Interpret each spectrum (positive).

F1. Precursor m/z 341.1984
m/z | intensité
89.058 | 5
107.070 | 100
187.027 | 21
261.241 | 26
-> Tentatively 2-(2-undecoxyethoxy)ethyl hydrogen sulfate, CCCCCCCCCCCOCCOCCOS(=O)(=O)O or a related isomer (C15H32O6S, [M+H]+). Class: Organic sulfuric acids and derivatives. RT = 5.4 min.
Assigned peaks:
  261.241 C15H33O3+ (SO3 lost)
  187.027 C4H11O6S+ (C11H22 lost)
  107.070 C4H11O3+
  89.058 C4H9O2+
Chance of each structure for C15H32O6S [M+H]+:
  2-(2-undecoxyethoxy)ethyl hydrogen sulfate, CCCCCCCCCCCOCCOCCOS(=O)(=O)O: 0.59
  other: 0.41

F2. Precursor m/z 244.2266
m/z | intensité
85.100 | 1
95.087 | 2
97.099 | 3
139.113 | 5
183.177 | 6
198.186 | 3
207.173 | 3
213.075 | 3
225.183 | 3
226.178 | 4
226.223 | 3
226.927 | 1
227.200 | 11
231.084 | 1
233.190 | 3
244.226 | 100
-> Tentatively N-lauroylethanolamine, CCCCCCCCCCCC(=O)NCCO or a related isomer (C14H29NO2, [M+H]+). RT = 5.4 min

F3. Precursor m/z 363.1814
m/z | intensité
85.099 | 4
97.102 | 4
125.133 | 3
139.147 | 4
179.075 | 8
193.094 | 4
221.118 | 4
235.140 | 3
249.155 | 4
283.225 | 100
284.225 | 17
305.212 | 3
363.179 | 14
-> C15H32NaO6S+; most likely C15H32O6S as [M+Na]+. No structure assigned. RT = 5.4 min.
Assigned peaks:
  363.179 C15H32NaO6S+ precursor
  283.225 C15H32NaO3+ (SO3 lost)
  179.075 C7H15O3S+ (C8H17NaO3 lost)
Chance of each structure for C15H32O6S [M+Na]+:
  2-(2-undecoxyethoxy)ethyl hydrogen sulfate, CCCCCCCCCCCOCCOCCOS(=O)(=O)O: 0.24
  (3-dodecoxy-2-hydroxypropyl) hydrogen sulfate, CCCCCCCCCCCCOCC(O)COS(=O)(=O)O: 0.12
  (2-dodecoxy-3-hydroxypropyl) hydrogen sulfate, CCCCCCCCCCCCOC(CO)COS(=O)(=O)O: 0.04
  2,3-dihydroxypentadecyl hydrogen sulfate, CCCCCCCCCCCCC(O)C(O)COS(=O)(=O)O: 0.03
  other: 0.57

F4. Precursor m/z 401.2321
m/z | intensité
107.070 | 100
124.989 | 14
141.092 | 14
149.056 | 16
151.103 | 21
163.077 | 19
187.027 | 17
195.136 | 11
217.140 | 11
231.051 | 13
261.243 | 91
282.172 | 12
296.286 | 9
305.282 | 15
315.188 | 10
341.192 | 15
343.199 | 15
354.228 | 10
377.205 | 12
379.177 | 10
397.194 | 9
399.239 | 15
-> Fragments with one fitting formula: 141.092 C8H13O2+, 107.070 C4H11O3+. RT = 5.4 min

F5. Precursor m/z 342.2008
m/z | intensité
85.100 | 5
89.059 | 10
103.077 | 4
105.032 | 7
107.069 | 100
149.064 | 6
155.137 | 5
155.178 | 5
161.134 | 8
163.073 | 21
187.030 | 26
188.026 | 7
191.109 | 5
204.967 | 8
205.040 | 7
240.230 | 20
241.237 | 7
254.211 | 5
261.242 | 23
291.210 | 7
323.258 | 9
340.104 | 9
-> C15H33O6S+; most likely C15H32O6S as [M+H]+. No structure assigned. What was isolated is the M+1 isotope of that ion. RT = 5.4 min

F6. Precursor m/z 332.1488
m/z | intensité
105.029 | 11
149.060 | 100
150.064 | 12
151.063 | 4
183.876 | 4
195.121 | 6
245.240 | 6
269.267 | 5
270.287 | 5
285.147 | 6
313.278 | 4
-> C18H22NO5+; most likely C18H18O5 as [M+NH4]+. No structure assigned. This scan alone may not settle the call. RT = 5.5 min.
Assigned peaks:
  149.060 C9H9O2+ (C9H13NO3 lost)
Chance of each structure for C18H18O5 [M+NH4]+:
  Diethylene glycol dibenzoate, O=C(OCCOCCOC(=O)c1ccccc1)c1ccccc1: 0.32
  other: 0.68

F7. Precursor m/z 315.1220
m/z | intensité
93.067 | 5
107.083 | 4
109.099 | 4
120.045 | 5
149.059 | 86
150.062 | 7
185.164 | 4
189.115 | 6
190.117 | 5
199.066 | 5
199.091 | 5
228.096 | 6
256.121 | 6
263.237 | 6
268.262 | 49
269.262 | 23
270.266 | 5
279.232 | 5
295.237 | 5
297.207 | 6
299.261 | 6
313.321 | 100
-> Composition C18H19O5+; not identified further. Much of the strong signal is not assigned to this ion. RT = 5.5 min

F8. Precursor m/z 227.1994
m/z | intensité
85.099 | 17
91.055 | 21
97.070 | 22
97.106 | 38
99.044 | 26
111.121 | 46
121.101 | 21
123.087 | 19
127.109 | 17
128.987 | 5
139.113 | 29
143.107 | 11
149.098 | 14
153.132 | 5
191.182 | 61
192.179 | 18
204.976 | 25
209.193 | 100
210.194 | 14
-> C14H27O2+; most likely C14H26O2 as [M+H]+. No structure assigned. RT = 5.5 min

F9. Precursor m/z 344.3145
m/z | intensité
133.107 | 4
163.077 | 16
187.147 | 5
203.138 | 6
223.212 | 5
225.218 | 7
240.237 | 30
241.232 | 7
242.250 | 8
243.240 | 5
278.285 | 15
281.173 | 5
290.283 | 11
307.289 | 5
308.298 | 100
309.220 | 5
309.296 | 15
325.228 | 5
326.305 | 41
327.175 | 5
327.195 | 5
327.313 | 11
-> Composition C20H42NO3+; not identified further. This scan alone may not settle the call. RT = 5.5 min

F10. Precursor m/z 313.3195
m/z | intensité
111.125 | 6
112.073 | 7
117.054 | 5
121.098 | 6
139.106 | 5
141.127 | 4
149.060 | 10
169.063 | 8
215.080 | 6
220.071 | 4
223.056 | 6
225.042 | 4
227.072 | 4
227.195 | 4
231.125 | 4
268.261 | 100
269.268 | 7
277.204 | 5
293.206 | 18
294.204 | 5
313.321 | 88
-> C19H41N2O+; most likely C19H40N2O as [M+H]+. No structure assigned. This scan alone may not settle the call. RT = 5.5 min.
Assigned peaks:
  313.321 C19H41N2O+ precursor
  268.261 C17H34NO+ (C2H7N lost)
  141.127 C9H17O+ (C10H24N2 lost)
Chance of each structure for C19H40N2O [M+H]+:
  N-[3-(dimethylamino)propyl]tetradecanamide, CCCCCCCCCCCCCC(=O)NCCCN(C)C: 0.11
  other: 0.89

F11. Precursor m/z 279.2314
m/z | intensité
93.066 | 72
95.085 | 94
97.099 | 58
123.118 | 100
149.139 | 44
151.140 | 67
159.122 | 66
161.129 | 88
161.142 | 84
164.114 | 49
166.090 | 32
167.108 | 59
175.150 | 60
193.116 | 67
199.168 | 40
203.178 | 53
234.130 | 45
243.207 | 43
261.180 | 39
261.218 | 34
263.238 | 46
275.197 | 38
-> Composition C18H31O2+; not identified further. RT = 5.5 min

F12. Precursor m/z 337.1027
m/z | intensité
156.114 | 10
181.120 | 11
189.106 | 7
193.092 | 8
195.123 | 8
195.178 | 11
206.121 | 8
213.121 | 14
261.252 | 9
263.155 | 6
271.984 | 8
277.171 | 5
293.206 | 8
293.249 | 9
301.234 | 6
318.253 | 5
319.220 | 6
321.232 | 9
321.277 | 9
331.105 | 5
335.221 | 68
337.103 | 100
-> Ion formula probably C18H18NaO5+. This ion alone may not settle the call. RT = 5.6 min

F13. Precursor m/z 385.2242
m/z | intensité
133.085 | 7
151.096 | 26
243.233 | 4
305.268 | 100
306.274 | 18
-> Tentatively 2-[2-(2-undecoxyethoxy)ethoxy]ethyl hydrogen sulfate, CCCCCCCCCCCOCCOCCOCCOS(=O)(=O)O or a related isomer (C17H36O7S, [M+H]+). Class: Organic sulfuric acids and derivatives. RT = 5.6 min.
Assigned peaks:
  305.268 C17H37O4+ (SO3 lost)
  243.233 C15H31O2+ (C2H6O5S lost)
  151.096 C6H15O4+
  133.085 C6H13O3+
Chance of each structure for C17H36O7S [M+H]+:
  2-[2-(2-undecoxyethoxy)ethoxy]ethyl hydrogen sulfate, CCCCCCCCCCCOCCOCCOCCOS(=O)(=O)O: 0.62
  other: 0.38

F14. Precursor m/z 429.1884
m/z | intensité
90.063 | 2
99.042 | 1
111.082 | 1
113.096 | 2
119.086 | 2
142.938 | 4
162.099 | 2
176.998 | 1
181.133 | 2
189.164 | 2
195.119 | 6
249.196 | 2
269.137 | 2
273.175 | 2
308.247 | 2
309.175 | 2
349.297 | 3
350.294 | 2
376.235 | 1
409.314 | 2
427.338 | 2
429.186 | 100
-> Ion formula probably C22H30NaO7+. This scan alone may not settle the call. RT = 5.6 min

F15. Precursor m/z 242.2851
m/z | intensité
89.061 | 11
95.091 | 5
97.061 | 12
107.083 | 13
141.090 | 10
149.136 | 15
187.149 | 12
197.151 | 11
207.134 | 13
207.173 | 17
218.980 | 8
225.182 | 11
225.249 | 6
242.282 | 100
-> Ion formula probably C16H36N+. This scan alone may not settle the call. Much of the strong signal is not assigned to this ion. RT = 5.6 min

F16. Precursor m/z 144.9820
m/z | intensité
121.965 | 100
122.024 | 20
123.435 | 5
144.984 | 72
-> Ion formula probably C5H2N2NaS+. Much of the strong signal is not assigned to this ion. RT = 5.6 min

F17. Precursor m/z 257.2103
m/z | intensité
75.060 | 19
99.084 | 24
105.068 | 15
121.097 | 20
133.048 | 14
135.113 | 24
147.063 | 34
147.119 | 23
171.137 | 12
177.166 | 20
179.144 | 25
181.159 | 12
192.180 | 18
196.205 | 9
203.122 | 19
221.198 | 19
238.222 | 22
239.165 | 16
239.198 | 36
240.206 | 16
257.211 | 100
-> Ion formula probably C15H29O3+. Much of the strong signal is not assigned to this ion. RT = 5.6 min

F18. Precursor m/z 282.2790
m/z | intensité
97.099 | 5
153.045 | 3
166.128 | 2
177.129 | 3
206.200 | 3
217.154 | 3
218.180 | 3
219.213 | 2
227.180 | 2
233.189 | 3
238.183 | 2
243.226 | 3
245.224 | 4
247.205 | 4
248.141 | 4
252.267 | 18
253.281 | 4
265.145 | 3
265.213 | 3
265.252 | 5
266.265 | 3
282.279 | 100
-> Ion formula probably C18H36NO+. RT = 5.6 min

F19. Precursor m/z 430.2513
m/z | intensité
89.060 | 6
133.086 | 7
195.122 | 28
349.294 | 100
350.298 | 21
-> Ion formula probably C19H41O8S+. What was isolated is the M+1 isotope of that ion. RT = 5.6 min

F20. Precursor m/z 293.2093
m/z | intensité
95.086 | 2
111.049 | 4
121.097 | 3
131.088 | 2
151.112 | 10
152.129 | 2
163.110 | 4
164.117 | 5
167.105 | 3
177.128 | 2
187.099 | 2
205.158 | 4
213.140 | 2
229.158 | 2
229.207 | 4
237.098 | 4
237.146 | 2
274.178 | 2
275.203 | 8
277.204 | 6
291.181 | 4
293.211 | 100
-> Composition C18H29O3+; not identified further. This scan alone may not settle the call. RT = 5.6 min

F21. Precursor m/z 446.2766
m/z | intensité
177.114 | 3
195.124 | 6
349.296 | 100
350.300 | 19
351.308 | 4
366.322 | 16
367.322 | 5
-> Tentatively CCCCCCCCCCCOCCOCCOCCOCCOS(=O)(=O)O or a related isomer (C19H40O8S, [M+NH4]+). RT = 5.6 min.
Assigned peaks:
  349.296 C19H41O5+ (H3NO3S lost)
  195.124 C8H19O5+
Chance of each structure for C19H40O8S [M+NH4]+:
  CCCCCCCCCCCOCCOCCOCCOCCOS(=O)(=O)O: 0.59
  other: 0.41

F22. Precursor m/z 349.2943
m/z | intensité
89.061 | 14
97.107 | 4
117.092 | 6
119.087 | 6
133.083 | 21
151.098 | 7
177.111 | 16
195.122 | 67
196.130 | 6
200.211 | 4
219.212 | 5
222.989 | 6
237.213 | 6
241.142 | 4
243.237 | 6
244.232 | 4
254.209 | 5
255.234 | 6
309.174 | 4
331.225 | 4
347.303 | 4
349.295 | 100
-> C19H41O5+; most likely C19H40O5 as [M+H]+. No structure assigned. This scan alone may not settle the call. RT = 5.7 min.
Assigned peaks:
  349.295 C19H41O5+ precursor
  219.212 C16H27+ (C3H14O5 lost)
  195.122 C8H19O5+ (C11H22 lost)
  119.087 C9H11+
  117.092 C6H13O2+
Chance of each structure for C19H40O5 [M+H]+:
  2-[2-[2-(2-undecoxyethoxy)ethoxy]ethoxy]ethanol, CCCCCCCCCCCOCCOCCOCCOCCO: 0.31
  2-[2-[2-[2-(3-methyldecoxy)ethoxy]ethoxy]ethoxy]ethanol, CCCCCCCC(C)CCOCCOCCOCCOCCO: 0.05
  2-[2-[2-[2-(2-methyldecoxy)ethoxy]ethoxy]ethoxy]ethanol, CCCCCCCCC(C)COCCOCCOCCOCCO: 0.04
  2-[2-[2-[2-(7-methyldecoxy)ethoxy]ethoxy]ethoxy]ethanol, CCCC(C)CCCCCCOCCOCCOCCOCCO: 0.03
  2-[2-[2-[2-(4-methyldecoxy)ethoxy]ethoxy]ethoxy]ethanol, CCCCCCC(C)CCCOCCOCCOCCOCCO: 0.03
  other: 0.54

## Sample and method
Organism or sample type: Homo sapiens
Acquired on: maXis
Preparation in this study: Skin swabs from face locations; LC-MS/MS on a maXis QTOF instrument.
Sample metadata: material: facial skin swab; time: day 1, 24 hours after first use; treatment: Colgate facial cleanser
Data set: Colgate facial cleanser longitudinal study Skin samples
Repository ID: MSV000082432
